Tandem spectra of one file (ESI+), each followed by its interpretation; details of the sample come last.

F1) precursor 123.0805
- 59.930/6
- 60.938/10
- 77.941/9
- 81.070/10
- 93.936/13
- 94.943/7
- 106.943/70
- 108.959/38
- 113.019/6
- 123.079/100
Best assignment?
Precursor loses C2H2O to 81.070. Formula: undetermined. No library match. Retention 11.6 min.

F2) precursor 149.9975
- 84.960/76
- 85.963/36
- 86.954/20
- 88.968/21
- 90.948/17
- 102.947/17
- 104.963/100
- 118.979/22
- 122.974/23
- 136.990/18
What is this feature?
Likely inorganic or metal-containing ion. Confidence 0.80. Retention 11.7 min.

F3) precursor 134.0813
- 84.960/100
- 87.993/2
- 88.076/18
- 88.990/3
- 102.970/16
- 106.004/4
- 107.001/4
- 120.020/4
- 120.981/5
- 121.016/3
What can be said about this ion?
Tentative composition C5H12NO3+. Another ion of the same compound would help confirm this. Some main peaks are unassigned, so the spectrum may be mixed. Retention 11.7 min.

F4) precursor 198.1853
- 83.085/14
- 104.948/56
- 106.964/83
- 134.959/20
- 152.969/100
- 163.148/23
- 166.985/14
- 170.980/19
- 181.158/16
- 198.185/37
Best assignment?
Likely inorganic or metal-containing ion. A better scan would help confirm this. Confidence 0.78. Retention 11.6 min.

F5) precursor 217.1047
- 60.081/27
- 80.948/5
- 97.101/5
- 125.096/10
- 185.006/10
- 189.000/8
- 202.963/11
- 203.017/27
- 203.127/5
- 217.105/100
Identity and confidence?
Formula: undetermined. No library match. Retention 11.6 min.

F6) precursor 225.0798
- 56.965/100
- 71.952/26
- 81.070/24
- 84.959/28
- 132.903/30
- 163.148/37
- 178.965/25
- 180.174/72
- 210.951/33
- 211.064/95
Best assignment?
Formula: undetermined. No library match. Retention 11.7 min.

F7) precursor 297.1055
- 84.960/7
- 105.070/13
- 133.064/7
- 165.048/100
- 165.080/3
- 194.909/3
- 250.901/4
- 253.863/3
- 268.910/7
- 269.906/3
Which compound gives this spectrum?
Formula candidates: C17H17N2OS+ 0.11. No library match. Retention 11.7 min.

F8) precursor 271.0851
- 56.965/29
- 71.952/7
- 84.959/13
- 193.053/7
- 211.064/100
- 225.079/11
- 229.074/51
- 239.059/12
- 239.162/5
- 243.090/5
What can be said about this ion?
Likely calcium adduct ion: CaC11H19O5+. Confidence 0.60. Retention 11.6 min.

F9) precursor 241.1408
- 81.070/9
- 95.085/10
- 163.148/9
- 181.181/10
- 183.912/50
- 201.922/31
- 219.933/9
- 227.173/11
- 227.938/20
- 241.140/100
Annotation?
Tentative composition C11H22NaO4+. Some main peaks are unassigned, so the spectrum may be mixed. Retention 11.7 min.

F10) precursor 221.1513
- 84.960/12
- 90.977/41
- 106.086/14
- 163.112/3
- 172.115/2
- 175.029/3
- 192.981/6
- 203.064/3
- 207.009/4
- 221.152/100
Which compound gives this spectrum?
Tentative composition C12H22NaO2+. The call may need more than this one scan. Retention 11.7 min.

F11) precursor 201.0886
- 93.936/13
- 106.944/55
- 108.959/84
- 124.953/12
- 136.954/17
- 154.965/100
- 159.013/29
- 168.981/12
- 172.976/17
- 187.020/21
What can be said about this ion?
The ion is C11H14NaO2+. Another ion of the same compound would help confirm this. Some main peaks are unassigned, so the spectrum may be mixed. Retention 11.7 min.

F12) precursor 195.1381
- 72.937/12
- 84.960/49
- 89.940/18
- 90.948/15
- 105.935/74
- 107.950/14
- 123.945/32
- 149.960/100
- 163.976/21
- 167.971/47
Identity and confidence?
Tentative composition C12H19O2+. Possibly formed in the source. Some main peaks are unassigned, so the spectrum may be mixed. Retention 11.7 min.

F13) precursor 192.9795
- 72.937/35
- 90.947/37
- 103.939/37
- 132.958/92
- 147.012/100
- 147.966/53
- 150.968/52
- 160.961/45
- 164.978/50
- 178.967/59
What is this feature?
Likely inorganic or metal-containing ion. Confidence 0.80. Retention 11.7 min.

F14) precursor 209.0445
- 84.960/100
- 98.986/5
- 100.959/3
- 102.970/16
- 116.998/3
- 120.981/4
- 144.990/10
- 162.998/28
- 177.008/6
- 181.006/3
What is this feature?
Likely calcium adduct ion: CaC5H12N3O2Na+. Confidence 0.66. Retention 11.7 min.

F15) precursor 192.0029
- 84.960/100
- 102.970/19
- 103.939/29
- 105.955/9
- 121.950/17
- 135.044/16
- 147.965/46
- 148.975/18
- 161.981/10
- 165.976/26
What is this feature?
Likely inorganic or metal-containing ion. Confidence 0.80. Retention 11.7 min.

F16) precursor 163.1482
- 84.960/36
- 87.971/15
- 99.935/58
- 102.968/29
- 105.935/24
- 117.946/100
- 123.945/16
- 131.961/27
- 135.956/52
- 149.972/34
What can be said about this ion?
Likely inorganic or metal-containing ion. Confidence 0.80. Retention 11.7 min.

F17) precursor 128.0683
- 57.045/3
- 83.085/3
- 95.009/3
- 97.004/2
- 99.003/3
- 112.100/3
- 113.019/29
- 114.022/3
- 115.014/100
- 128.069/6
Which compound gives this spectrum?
The ion is C4H11NNaO2+. Another ion of the same compound would help confirm this. Some main peaks are unassigned, so the spectrum may be mixed. Retention 11.7 min.

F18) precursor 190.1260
- 57.070/4 (C4H9+)
- 78.001/5 (CH4NOS+)
- 84.960/7
- 86.096/4 (C5H12N+)
- 134.063/22 (C5H12NOS+)
- 143.973/4
- 158.154/11 (C9H20NO+)
- 161.982/4
- 163.028/5
- 190.126/100 (precursor)
What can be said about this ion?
Tentative composition C9H20NOS+. Confidence 0.82. Retention 11.6 min.

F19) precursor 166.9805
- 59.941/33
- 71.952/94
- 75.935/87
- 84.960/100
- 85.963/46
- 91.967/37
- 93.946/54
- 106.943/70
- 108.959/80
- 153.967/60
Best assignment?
Likely inorganic or metal-containing ion. Confidence 0.80. Retention 11.6 min.

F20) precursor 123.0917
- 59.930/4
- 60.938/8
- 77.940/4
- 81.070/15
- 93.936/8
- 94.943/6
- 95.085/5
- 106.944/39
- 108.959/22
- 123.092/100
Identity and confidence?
Tentative composition C7H11N2+. The call may need more than this one scan. Retention 11.7 min.

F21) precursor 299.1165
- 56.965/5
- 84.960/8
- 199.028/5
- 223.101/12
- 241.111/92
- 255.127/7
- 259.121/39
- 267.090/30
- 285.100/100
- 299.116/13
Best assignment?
Likely metal adduct ion. Confidence 0.56. Retention 11.6 min.

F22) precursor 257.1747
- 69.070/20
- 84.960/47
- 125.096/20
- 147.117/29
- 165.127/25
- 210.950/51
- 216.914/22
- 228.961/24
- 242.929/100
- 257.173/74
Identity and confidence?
Formula: undetermined. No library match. Retention 11.6 min.

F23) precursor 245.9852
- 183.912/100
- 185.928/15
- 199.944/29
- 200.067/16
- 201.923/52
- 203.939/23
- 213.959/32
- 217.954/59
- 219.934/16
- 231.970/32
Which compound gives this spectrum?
Likely inorganic or metal-containing ion. Confidence 0.80. Retention 11.6 min.

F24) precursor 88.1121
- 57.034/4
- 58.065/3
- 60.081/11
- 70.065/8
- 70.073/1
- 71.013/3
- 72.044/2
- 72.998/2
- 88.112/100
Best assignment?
Likely formula C5H13N ([M+H]+, ion C5H14N+). Retention 11.7 min.

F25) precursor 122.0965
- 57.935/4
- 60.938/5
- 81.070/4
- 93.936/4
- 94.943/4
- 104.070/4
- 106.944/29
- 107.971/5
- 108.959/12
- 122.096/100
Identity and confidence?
Tentative composition C8H12N+. The call may need more than this one scan. Retention 11.7 min.

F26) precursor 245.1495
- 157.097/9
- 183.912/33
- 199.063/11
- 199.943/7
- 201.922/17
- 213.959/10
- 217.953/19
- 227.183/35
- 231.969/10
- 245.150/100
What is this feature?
Formula: undetermined. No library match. Retention 11.6 min.

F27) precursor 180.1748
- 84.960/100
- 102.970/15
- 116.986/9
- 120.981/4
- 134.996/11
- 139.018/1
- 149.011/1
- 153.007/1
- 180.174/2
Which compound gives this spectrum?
Tentative composition C12H22N+. Possibly formed in the source. Some main peaks are unassigned, so the spectrum may be mixed. Retention 11.6 min.

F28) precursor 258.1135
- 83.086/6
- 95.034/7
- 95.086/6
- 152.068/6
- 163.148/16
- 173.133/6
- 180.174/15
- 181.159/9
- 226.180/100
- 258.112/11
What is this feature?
Tentative composition C10H21NNaO3S+. Another ion of the same compound would help confirm this. Some main peaks are unassigned, so the spectrum may be mixed. Retention 11.6 min.

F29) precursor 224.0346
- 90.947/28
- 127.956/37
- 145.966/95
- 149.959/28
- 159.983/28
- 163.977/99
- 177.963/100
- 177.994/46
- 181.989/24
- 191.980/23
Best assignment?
Likely inorganic or metal-containing ion. Confidence 0.80. Retention 11.6 min.

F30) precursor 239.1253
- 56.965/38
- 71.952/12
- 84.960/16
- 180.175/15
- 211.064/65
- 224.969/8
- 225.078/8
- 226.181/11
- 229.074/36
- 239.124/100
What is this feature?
The ion is C11H20NaO4+. Another ion of the same compound would help confirm this. Some main peaks are unassigned, so the spectrum may be mixed. Retention 11.7 min.

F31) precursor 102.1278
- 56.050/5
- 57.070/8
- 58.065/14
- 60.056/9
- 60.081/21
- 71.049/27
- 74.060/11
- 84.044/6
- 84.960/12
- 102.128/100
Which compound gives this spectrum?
The ion is C6H16N+. Retention 11.6 min.

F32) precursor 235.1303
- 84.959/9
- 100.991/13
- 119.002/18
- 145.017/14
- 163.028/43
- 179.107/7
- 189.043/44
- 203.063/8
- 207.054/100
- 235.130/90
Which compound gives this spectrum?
Tentative composition C12H20NaO3+. The call may need more than this one scan. Some main peaks are unassigned, so the spectrum may be mixed. Retention 11.7 min.

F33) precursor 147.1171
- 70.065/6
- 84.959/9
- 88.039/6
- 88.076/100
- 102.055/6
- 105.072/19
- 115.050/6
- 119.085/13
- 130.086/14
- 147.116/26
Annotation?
Tentative composition C11H15+. Possibly formed in the source. Some main peaks are unassigned, so the spectrum may be mixed. Retention 11.6 min.

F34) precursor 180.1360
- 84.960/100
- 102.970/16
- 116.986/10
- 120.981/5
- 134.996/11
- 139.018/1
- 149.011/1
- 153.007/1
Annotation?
The ion is C9H19NNaO+. Another ion of the same compound would help confirm this. Some main peaks are unassigned, so the spectrum may be mixed. Retention 11.7 min.

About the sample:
Source: Mus musculus
Mass spectrometer: Q Exactive HF
Material: pancreatic islets
Project: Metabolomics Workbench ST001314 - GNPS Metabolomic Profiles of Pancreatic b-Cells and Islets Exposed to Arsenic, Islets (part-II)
Tags: GNPS, Metabolomics, Metabolomics Workbench
Repository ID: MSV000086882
